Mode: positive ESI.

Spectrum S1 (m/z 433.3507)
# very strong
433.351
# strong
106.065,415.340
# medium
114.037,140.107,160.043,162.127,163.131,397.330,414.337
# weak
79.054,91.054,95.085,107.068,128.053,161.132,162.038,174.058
Best ion formula, uncertain: C27H46NO3+. What was isolated is the M+1 isotope of that ion. Eluted at 9.0 min.

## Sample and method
Instrument: Q Exactive
Study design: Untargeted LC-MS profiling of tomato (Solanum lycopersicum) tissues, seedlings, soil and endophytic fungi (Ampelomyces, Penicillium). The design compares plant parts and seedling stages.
Run type: pooled QC
Method: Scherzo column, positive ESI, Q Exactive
Project: Tomato Endophyte Positive Mode
Tags: Tomato, Endophyte
